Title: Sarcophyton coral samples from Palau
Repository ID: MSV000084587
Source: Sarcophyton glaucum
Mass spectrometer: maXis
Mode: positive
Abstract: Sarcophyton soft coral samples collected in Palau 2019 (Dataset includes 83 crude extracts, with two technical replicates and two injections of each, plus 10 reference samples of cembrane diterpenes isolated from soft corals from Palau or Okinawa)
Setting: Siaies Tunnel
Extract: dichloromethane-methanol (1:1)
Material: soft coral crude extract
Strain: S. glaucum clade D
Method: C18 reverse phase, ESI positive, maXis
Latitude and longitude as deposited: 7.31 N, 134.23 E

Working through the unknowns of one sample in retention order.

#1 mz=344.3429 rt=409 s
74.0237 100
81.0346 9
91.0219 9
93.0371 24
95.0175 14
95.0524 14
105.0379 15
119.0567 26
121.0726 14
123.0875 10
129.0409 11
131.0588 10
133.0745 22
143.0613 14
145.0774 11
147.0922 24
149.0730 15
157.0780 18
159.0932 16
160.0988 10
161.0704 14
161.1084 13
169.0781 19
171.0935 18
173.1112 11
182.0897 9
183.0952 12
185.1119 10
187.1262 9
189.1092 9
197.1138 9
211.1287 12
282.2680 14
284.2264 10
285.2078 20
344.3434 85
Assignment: Fragments with one fitting formula: 74.0237 C2H4NO2+.

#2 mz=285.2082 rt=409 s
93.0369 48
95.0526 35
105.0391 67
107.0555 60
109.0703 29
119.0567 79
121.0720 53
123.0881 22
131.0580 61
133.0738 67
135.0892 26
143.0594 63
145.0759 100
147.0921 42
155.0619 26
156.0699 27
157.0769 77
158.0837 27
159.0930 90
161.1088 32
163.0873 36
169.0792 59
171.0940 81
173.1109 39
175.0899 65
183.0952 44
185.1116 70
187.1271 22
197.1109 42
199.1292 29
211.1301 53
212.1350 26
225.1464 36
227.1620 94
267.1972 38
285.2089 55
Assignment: Mass differences fit H2O to 267.1972. Fragments with one fitting formula: 145.0759 C9H9N2+.

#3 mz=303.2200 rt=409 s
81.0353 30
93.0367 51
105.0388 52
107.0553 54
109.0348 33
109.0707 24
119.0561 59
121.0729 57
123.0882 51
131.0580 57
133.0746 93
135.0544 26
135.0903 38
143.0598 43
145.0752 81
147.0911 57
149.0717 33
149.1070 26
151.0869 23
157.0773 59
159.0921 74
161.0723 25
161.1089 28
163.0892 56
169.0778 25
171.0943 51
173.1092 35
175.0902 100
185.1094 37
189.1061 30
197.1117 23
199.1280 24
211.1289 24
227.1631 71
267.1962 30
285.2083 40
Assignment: Mass differences fit H2O to 285.2083. Fragments with one fitting formula: 159.0921 C10H11N2+, 151.0869 C8H11N2O+. Possible markers: 159.0921 (tryptophan immonium).

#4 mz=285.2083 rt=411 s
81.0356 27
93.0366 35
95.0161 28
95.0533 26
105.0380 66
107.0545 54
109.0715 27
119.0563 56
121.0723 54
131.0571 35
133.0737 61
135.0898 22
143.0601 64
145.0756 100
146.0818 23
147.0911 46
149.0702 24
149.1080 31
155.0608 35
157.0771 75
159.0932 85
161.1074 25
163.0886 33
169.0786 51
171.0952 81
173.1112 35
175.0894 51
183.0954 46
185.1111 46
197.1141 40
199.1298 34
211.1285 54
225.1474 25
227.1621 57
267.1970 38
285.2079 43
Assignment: Mass differences fit H2O to 267.1970. Fragments with one fitting formula: 161.1074 C10H13N2+, 155.0608 C10H7N2+, 145.0756 C9H9N2+, 143.0601 C9H7N2+.

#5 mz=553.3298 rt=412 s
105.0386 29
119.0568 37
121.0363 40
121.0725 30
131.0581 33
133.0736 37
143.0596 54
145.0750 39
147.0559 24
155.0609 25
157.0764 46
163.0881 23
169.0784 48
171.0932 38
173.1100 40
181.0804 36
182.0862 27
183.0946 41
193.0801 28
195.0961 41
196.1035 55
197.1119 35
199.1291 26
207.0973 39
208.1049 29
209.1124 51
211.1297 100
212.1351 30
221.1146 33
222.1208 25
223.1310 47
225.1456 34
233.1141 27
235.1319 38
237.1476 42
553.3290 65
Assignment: Fragments with one fitting formula: 157.0764 C10H9N2+, 155.0609 C10H7N2+.

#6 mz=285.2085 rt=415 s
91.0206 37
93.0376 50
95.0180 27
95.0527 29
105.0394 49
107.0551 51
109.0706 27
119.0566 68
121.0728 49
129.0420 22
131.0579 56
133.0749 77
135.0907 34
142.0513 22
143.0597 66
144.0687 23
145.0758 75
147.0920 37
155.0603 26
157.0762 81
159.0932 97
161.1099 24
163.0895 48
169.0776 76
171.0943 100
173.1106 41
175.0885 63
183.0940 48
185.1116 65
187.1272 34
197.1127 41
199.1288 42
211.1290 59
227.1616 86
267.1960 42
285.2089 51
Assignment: Fragments with one fitting formula: 157.0762 C10H9N2+, 145.0758 C9H9N2+.

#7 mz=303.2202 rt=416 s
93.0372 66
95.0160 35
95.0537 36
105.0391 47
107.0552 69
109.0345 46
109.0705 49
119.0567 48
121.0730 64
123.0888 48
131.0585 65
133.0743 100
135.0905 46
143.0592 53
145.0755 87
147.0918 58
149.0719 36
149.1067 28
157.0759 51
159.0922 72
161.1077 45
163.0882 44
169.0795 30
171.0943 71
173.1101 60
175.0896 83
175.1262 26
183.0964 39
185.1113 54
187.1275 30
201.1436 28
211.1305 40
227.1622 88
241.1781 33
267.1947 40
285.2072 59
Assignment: Fragments with one fitting formula: 161.1077 C10H13N2+, 159.0922 C10H11N2+. Possible markers: 159.0922 (tryptophan immonium).

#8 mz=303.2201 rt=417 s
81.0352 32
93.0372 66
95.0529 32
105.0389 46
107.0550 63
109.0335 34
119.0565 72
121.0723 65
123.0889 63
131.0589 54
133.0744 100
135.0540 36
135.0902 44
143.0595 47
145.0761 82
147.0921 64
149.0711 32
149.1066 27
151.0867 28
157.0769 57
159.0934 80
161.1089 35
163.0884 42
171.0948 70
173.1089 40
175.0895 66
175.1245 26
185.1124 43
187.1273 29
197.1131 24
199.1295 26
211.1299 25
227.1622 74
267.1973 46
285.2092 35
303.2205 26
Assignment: Mass differences fit H2O to 285.2092, 2 H2O to 267.1973.

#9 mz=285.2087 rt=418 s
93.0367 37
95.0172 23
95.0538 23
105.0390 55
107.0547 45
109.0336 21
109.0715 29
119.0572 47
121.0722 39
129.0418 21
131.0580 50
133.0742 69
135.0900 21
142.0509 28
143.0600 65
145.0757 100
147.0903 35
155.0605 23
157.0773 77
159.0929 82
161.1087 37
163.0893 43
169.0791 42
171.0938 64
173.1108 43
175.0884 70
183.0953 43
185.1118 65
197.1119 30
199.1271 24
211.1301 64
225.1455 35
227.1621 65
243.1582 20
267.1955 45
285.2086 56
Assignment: Fragments with one fitting formula: 145.0757 C9H9N2+, 143.0600 C9H7N2+.

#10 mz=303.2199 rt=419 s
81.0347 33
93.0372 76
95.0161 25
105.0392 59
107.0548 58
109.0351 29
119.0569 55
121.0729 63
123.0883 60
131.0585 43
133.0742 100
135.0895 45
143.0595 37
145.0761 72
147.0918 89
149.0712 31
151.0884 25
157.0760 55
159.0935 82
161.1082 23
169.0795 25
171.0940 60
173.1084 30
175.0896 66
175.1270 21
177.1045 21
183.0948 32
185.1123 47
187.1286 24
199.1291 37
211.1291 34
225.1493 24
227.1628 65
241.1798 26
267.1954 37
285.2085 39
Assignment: Mass differences fit H2O to 285.2085. Fragments with one fitting formula: 145.0761 C9H9N2+.

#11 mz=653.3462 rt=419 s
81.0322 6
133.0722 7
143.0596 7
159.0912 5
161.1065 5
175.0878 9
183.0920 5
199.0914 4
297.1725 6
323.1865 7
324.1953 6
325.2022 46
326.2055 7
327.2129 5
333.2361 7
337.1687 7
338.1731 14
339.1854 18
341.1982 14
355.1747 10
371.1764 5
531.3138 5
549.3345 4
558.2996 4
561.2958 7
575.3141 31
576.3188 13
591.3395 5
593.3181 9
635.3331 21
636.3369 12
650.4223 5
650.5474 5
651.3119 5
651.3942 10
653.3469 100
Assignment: Mass differences fit H2O to 635.3331. Fragments with one fitting formula: 159.0912 C10H11N2+.

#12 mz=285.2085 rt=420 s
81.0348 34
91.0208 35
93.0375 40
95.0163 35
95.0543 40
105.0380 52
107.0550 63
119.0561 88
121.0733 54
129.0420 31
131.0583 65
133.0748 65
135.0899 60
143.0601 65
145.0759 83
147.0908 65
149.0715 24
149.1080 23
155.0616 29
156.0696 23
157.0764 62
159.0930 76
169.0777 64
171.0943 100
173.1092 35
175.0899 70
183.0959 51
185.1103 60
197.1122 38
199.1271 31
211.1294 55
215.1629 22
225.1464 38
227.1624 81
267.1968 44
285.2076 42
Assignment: Mass differences fit H2O to 267.1968. Fragments with one fitting formula: 157.0764 C10H9N2+, 145.0759 C9H9N2+, 143.0601 C9H7N2+.

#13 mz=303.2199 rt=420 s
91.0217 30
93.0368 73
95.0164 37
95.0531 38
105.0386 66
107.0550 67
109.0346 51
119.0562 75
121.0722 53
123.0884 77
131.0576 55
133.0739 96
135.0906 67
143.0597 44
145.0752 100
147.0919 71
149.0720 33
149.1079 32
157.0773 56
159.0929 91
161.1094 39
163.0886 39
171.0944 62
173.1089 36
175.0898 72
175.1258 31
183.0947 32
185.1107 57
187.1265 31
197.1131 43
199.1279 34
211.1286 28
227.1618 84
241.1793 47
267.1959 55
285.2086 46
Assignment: Mass differences fit H2O to 285.2086.

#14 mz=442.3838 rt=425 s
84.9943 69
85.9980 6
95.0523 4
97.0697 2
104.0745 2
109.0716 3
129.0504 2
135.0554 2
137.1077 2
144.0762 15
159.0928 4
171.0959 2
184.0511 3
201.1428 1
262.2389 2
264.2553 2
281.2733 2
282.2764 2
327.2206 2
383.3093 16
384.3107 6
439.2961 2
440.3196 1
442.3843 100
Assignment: Mass differences fit C3H9N to 383.3093. Fragments with one fitting formula: 144.0762 C5H10N3O2+.

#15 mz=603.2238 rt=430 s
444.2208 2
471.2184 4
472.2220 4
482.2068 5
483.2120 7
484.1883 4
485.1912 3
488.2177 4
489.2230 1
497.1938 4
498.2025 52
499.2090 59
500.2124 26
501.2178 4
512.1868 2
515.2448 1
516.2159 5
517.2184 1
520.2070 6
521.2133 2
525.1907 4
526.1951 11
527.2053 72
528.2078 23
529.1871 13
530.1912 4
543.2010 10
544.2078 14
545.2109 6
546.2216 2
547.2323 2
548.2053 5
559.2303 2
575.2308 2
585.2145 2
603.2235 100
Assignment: Mass differences fit C2H4O2 to 543.2010. Tentative formulas, best first: C33H30F3N4O4+ 0.10.

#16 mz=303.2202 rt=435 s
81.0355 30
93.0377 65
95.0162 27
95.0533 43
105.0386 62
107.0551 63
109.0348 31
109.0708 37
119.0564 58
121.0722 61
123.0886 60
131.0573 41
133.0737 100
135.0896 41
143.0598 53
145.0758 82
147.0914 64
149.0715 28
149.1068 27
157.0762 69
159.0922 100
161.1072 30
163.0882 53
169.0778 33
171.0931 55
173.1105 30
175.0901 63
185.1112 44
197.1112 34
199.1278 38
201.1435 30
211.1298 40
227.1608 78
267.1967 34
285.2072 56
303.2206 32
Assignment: Fragments with one fitting formula: 159.0922 C10H11N2+. Possible markers: 159.0922 (tryptophan immonium).
